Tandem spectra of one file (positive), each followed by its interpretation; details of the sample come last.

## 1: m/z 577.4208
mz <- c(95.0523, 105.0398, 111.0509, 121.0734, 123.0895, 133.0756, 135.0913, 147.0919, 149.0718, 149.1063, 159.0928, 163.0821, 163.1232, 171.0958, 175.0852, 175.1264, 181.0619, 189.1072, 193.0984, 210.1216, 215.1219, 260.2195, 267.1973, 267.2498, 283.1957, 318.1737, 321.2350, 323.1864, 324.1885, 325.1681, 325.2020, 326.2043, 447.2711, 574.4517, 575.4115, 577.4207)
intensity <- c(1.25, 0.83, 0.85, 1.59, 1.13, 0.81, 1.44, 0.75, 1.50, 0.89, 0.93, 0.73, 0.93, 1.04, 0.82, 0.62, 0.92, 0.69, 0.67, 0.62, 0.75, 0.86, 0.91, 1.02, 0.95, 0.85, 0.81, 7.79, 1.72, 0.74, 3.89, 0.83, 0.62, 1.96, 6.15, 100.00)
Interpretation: By mass alone: 163.1232 C10H15N2+, 147.0919 C9H11N2+, 135.0913 C8H11N2+, 133.0756 C8H9N2+. No formula scored well. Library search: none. It comes off at 9.8 min.

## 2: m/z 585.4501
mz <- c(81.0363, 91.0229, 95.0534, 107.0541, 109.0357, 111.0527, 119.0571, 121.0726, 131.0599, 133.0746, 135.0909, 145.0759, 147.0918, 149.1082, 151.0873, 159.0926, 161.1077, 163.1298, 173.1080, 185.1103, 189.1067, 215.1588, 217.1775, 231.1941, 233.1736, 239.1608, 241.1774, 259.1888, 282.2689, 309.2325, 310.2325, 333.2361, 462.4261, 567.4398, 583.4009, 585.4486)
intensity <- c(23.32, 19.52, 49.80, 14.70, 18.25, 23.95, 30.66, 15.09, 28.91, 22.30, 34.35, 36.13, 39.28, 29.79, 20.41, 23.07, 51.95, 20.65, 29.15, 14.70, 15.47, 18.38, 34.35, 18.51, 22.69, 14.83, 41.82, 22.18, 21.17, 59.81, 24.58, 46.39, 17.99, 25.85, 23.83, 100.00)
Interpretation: Neutral losses: H2O to 567.4398. By mass alone: 161.1077 C10H13N2+, 147.0918 C9H11N2+, 145.0759 C9H9N2+. No formula scored well. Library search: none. It comes off at 8.9 min.

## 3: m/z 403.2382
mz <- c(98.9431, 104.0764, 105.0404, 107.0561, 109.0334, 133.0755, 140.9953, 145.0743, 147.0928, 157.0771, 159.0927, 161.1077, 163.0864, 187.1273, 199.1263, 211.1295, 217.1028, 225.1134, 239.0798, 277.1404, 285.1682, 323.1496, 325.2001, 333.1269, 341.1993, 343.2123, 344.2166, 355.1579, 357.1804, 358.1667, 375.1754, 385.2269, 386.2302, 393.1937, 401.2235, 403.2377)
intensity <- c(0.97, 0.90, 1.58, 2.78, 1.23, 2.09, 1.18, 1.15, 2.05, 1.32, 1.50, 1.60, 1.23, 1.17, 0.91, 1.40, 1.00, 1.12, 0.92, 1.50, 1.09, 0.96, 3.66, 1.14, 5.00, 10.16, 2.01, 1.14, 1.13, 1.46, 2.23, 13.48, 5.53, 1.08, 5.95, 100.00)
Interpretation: Neutral losses: H2O to 385.2269. By mass alone: 161.1077 C10H13N2+. No formula scored well. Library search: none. It comes off at 4.9 min.

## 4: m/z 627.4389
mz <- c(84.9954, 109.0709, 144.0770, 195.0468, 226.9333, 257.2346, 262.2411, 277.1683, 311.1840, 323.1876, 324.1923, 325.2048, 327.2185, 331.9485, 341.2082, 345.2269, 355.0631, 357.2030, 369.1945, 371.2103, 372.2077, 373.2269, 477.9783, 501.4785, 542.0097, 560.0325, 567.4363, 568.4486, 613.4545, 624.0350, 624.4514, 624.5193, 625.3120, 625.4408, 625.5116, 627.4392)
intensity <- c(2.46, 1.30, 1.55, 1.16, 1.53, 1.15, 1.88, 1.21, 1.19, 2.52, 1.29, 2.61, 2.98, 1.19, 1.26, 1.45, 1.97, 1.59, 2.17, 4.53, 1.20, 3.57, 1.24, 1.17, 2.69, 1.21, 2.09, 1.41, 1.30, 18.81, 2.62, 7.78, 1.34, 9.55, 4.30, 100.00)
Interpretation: By mass alone: 144.0770 C5H10N3O2+. No formula scored well. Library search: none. It comes off at 9.7 min.

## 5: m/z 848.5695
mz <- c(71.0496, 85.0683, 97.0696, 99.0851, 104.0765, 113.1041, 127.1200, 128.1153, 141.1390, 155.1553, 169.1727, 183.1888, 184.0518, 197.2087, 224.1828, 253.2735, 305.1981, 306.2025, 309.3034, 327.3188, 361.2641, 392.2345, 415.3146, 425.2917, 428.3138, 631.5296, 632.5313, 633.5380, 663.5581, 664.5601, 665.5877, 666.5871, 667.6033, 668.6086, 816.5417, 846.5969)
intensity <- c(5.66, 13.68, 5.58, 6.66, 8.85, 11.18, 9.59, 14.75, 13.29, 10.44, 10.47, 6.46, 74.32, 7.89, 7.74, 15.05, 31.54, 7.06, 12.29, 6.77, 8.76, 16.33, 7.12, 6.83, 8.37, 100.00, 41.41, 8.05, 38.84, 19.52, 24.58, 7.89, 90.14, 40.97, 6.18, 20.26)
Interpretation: By mass alone: 141.1390 C8H17N2+, 71.0496 C4H7O+. No formula scored well. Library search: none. It comes off at 9.5 min.

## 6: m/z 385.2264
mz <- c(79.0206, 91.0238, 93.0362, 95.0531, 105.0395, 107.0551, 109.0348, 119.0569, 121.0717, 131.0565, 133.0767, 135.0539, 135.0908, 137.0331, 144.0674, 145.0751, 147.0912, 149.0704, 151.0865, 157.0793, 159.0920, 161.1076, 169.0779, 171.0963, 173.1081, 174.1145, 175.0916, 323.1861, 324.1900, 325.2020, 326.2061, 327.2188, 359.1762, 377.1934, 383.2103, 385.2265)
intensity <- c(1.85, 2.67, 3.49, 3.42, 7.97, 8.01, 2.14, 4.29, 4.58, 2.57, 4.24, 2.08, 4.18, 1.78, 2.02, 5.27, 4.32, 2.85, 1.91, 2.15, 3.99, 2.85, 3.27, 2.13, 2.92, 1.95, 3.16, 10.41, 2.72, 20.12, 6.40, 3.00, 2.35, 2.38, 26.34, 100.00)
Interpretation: By mass alone: 161.1076 C10H13N2+, 159.0920 C10H11N2+, 151.0865 C8H11N2O+, 149.0704 C8H9N2O+, 147.0912 C9H11N2+. Possible markers: 159.0920 (tryptophan immonium). No formula scored well. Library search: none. It comes off at 5.5 min.

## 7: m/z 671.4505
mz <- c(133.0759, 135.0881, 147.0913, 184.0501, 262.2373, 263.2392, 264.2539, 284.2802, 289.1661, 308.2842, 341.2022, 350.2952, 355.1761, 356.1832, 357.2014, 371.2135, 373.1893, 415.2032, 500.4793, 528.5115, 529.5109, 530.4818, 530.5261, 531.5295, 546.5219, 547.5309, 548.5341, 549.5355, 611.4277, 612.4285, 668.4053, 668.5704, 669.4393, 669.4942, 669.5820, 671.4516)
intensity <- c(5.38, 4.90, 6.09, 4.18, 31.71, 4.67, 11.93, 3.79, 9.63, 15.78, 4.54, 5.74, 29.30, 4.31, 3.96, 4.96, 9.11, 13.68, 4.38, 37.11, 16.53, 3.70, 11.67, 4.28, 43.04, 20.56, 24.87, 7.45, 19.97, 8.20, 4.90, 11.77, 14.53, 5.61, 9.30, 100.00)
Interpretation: Neutral losses: C2H4O2 to 611.4277. By mass alone: 147.0913 C9H11N2+, 133.0759 C8H9N2+. No formula scored well. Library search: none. It comes off at 8.7 min.

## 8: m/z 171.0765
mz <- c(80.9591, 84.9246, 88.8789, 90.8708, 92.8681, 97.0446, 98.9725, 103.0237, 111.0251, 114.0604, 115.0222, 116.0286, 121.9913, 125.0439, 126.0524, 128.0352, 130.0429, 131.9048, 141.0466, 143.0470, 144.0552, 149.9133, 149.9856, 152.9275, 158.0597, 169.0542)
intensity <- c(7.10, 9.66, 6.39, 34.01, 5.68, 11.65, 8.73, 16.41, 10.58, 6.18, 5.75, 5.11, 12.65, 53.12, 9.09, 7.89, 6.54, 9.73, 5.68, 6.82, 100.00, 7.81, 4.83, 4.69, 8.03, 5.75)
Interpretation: No formula scored well. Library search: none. It comes off at 0.4 min.

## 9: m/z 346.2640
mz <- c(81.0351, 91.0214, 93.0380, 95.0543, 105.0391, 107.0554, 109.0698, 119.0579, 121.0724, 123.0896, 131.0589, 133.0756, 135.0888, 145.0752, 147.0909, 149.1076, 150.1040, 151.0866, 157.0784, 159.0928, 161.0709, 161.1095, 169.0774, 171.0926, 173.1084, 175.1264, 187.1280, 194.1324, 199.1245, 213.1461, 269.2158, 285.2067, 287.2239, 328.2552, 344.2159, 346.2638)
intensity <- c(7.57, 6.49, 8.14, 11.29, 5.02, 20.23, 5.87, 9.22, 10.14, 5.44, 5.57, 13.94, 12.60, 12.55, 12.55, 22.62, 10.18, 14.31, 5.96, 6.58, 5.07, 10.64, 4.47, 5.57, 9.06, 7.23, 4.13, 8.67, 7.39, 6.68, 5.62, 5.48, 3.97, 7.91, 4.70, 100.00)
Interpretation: By mass alone: 133.0756 C8H9N2+. No formula scored well. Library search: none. It comes off at 6.0 min.

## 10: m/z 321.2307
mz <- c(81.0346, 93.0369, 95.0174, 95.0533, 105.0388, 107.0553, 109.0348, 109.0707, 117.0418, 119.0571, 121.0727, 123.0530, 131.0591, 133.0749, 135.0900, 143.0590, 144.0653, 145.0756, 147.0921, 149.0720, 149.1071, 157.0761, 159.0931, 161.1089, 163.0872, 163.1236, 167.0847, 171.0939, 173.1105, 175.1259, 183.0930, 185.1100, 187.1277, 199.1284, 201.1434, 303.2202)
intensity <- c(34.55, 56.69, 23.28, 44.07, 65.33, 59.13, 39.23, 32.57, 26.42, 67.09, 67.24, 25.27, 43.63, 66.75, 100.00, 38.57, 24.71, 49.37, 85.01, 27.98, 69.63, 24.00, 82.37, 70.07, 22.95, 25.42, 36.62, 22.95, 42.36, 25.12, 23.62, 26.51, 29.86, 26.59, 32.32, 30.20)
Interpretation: Neutral losses: H2O to 303.2202. By mass alone: 157.0761 C10H9N2+, 149.1071 C9H13N2+, 147.0921 C9H11N2+, 145.0756 C9H9N2+. No formula scored well. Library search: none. It comes off at 4.3 min.

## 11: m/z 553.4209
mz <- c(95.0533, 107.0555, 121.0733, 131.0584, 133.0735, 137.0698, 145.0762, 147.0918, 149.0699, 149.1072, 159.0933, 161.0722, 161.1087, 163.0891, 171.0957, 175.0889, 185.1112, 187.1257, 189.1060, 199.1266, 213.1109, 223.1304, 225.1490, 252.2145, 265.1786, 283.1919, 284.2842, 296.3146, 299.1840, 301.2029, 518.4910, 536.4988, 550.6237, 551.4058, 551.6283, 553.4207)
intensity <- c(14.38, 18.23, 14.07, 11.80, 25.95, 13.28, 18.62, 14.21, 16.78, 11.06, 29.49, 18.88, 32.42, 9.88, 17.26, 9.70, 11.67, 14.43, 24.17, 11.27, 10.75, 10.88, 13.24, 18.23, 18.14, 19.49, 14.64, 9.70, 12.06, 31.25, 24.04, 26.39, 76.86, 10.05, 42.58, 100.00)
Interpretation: By mass alone: 149.1072 C9H13N2+, 147.0918 C9H11N2+, 145.0762 C9H9N2+. No formula scored well. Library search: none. It comes off at 10.2 min.

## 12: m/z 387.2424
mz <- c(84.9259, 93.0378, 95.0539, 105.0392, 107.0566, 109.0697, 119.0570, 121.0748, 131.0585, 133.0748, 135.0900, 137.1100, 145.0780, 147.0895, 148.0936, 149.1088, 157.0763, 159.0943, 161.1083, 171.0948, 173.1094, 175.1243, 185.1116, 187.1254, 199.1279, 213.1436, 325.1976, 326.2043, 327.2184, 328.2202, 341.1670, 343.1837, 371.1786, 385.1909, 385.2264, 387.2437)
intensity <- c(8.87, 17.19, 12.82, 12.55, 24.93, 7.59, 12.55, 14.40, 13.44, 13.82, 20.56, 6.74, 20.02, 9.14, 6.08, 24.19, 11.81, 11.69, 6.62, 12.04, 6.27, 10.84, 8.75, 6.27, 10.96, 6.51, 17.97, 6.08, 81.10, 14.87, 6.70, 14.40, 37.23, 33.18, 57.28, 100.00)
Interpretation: By mass alone: 157.0763 C10H9N2+. No formula scored well. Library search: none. It comes off at 5.0 min.

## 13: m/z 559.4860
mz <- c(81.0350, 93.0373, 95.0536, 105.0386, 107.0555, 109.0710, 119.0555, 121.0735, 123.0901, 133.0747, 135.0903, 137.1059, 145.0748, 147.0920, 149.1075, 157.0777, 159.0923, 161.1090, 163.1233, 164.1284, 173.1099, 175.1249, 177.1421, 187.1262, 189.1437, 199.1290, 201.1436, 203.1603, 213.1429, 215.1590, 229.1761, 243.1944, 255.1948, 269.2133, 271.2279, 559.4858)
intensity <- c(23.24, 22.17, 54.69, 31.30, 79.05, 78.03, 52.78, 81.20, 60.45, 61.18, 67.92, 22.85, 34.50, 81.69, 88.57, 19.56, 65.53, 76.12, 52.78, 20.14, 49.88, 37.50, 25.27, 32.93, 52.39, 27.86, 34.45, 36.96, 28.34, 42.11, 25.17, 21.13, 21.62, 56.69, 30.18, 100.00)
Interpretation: By mass alone: 163.1233 C10H15N2+, 149.1075 C9H13N2+, 147.0920 C9H11N2+. Ranked ion formulas (unconfirmed): C35H63N2O3+, score 0.44. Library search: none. It comes off at 7.6 min.

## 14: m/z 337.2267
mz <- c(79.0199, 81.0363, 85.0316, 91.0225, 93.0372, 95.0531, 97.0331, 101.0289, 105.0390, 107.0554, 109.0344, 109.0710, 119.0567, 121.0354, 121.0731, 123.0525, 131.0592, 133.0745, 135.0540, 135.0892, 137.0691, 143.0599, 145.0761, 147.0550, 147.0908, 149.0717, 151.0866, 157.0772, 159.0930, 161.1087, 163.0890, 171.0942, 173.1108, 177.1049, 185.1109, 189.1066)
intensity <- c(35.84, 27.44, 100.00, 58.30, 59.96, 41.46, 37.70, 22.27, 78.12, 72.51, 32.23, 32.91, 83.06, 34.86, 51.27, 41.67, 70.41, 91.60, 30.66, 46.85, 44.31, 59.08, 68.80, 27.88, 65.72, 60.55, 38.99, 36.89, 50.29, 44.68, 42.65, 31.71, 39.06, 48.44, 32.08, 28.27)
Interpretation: By mass alone: 151.0866 C8H11N2O+, 145.0761 C9H9N2+, 143.0599 C9H7N2+. No formula scored well. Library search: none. It comes off at 4.2 min.

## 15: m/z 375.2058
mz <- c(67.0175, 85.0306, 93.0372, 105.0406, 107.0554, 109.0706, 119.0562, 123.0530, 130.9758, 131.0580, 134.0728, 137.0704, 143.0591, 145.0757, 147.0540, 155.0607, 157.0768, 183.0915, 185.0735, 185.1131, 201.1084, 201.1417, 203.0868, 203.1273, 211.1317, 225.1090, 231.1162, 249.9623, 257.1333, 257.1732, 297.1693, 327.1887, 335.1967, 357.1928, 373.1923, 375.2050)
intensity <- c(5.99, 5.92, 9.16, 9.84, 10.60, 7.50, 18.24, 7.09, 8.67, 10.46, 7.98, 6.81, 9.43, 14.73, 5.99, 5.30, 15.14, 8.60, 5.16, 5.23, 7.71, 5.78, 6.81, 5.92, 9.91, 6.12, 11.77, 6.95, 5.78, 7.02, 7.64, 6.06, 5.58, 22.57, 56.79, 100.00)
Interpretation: By mass alone: 155.0607 C10H7N2+, 145.0757 C9H9N2+, 67.0175 C4H3O+. No formula scored well. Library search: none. It comes off at 3.5 min.

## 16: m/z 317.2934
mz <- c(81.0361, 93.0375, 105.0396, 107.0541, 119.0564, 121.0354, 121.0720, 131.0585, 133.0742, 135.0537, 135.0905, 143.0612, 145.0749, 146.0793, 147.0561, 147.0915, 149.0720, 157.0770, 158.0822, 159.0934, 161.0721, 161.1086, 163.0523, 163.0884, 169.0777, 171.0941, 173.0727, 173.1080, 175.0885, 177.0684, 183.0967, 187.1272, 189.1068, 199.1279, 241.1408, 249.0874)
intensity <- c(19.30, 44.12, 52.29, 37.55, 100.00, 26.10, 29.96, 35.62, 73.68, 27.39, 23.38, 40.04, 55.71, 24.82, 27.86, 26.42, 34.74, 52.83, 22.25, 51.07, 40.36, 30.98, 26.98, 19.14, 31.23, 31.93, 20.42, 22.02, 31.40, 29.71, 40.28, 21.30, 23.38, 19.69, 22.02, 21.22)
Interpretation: By mass alone: 147.0915 C9H11N2+. No formula scored well. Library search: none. It comes off at 7.2 min.

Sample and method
Source: Lobophytum sp.
Instrument: maXis
Material: soft coral extract
Data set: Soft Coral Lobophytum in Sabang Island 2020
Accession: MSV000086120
